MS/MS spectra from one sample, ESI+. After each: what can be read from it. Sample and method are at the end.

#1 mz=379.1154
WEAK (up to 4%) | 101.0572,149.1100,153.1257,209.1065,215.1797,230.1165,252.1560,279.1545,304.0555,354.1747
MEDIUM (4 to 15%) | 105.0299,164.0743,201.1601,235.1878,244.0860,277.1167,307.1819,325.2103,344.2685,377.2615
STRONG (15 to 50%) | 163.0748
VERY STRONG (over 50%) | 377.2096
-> Ion formula probably C20H20NaO6+. This scan alone may not settle the call. Elutes at 4.5 min.

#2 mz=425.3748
WEAK (up to 4%) | 324.3188
MEDIUM (4 to 15%) | 425.3745 [C25H49N2O3+ precursor]
STRONG (15 to 50%) | 323.3134
VERY STRONG (over 50%) | 322.3112 [C21H40NO+]
-> [M+H]+ of C25H48N2O3; a weak lead is CCCCCCCCC=CCCCCCCCC(=O)NCCC[N+](C)(C)CC(=O)[O-] or something close to it. Elutes at 4.5 min.
Ranked candidates for C25H48N2O3 [M+H]+: CCCCCCCCC=CCCCCCCCC(=O)NCCC[N+](C)(C)CC(=O)[O-]: 69%; none of these: 31%

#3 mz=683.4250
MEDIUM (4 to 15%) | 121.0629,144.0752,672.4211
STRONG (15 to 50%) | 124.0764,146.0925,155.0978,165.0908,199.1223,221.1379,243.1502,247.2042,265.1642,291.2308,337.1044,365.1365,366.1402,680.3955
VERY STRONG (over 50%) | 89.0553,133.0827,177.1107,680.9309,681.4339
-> Not annotated. Elutes at 4.6 min.

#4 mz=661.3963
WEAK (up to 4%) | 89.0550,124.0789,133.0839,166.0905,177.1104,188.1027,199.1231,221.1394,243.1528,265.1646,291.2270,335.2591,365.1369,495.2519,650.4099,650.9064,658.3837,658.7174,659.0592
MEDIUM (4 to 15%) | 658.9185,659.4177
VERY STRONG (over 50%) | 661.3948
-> Ion formula probably C30H61O15+. Elutes at 4.6 min.

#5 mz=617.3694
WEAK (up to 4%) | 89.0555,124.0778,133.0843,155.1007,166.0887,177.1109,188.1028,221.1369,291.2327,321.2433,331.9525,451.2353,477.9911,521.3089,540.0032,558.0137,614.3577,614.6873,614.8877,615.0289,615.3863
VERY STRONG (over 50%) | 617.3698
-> Ion formula probably C28H57O14+. This scan alone may not settle the call. Elutes at 4.7 min.

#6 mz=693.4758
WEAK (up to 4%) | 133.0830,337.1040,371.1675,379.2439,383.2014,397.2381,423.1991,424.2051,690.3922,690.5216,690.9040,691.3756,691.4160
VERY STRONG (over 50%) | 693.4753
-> Ion formula probably C34H70NaO12+. This scan alone may not settle the call. Elutes at 4.7 min.

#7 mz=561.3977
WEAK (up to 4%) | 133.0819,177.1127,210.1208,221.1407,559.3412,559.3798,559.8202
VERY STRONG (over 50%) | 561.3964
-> Ion formula probably C28H58NaO9+. Elutes at 4.7 min.

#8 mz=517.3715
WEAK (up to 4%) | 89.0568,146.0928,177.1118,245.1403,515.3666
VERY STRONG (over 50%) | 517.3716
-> Ion formula probably C26H54NaO8+. This scan alone may not settle the call. Elutes at 4.7 min.

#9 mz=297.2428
MEDIUM (4 to 15%) | 81.0657,83.0805,95.0815,109.0988,135.1150 [C10H15+],137.1261,154.1280,167.1033,181.1602,262.2255
STRONG (15 to 50%) | 121.0974,141.1239,169.1585 [C11H21O+],184.1402,233.2262 [C17H29+ (loss of CH2O2 + H2O)],261.2222 [C18H29O+ (loss of 2 H2O)],280.2355,297.2409 [C18H33O3+ precursor]
VERY STRONG (over 50%) | 153.1256 [C10H17O+],183.1362 [C11H19O2+],251.2390,279.2321 [C18H31O2+ (loss of H2O)]
-> Likely formula C18H32O3 ([M+H]+, ion C18H33O3+). Elutes at 4.7 min.

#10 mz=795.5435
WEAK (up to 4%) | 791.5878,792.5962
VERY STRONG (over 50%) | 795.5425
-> Ion formula probably C39H80NaO14+. Another ion of the same compound would help confirm this. Elutes at 4.8 min.

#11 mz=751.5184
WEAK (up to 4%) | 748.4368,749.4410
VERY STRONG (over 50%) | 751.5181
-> The ion is C37H76NaO13+. Another ion of the same compound would help confirm this. Elutes at 4.8 min.

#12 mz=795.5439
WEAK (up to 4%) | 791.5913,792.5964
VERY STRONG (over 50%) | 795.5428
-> Ion formula probably C39H80NaO14+. Another ion of the same compound would help confirm this. Elutes at 4.8 min.

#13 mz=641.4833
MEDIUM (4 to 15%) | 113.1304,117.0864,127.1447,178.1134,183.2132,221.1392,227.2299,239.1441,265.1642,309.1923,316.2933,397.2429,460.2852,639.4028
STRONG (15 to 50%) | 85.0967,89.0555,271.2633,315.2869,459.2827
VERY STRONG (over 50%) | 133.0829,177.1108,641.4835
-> The ion is C33H69O11+. Elutes at 4.9 min.

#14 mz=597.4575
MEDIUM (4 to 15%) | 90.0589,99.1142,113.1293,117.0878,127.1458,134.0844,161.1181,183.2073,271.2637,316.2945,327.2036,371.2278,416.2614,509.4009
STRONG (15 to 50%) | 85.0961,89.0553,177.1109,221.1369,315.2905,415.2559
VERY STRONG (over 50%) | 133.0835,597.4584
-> Likely formula C31H64O10 ([M+H]+, ion C31H65O10+). Elutes at 4.9 min.

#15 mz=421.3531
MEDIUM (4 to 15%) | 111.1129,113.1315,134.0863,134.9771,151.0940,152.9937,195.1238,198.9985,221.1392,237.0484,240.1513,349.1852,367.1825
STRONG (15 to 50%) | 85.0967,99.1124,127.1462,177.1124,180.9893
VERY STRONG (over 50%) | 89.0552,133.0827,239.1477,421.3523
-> The ion is C23H49O6+. This scan alone may not settle the call. Some main peaks are unassigned, so the spectrum may be mixed. Elutes at 4.9 min.

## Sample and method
Organism or sample type: Homo sapiens
MS platform: maXis
Material: skin
Clinical group: healthy
Title: DrugMetabolism
Repository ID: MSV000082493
